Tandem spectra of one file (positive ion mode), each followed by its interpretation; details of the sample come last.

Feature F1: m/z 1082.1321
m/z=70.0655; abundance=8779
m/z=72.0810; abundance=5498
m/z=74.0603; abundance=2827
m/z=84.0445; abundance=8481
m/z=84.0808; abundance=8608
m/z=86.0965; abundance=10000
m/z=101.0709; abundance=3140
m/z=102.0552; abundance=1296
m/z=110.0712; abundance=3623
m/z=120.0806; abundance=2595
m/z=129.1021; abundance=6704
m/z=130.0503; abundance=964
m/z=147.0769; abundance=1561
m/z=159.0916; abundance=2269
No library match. No formula scored well. Fragments with one fitting formula: 159.0916 C10H11N2+, 147.0769 C5H11N2O3+, 130.0503 C5H8NO3+, 129.1021 C6H13N2O+, 120.0806 C8H10N+, 110.0712 C5H8N3+, 102.0552 C4H8NO2+, 101.0709 C4H9N2O+, 86.0965 C5H12N+, 84.0808 C5H10N+, 84.0445 C4H6NO+, 74.0603 C3H8NO+, 72.0810 C4H10N+, 70.0655 C4H8N+. Possible markers: 159.0916 (tryptophan immonium), 120.0806 (phenylalanine immonium), 110.0712 (histidine immonium). RT 5.4 min.

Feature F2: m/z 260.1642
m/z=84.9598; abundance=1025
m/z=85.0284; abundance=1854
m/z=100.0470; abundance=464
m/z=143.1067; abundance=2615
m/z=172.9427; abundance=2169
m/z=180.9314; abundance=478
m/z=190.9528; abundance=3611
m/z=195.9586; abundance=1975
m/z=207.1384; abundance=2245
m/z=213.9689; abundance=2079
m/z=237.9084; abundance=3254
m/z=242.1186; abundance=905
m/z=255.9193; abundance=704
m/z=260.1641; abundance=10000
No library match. No formula scored well. Fragments with one fitting formula: 85.0284 C4H5O2+. RT 3.0 min.

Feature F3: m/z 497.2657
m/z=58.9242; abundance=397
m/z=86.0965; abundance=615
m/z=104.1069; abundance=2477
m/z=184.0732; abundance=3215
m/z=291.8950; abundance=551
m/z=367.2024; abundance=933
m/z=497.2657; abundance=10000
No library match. No formula scored well. Fragments with one fitting formula: 104.1069 C5H14NO+, 86.0965 C5H12N+. Possible markers: 104.1069 (choline). RT 5.2 min.
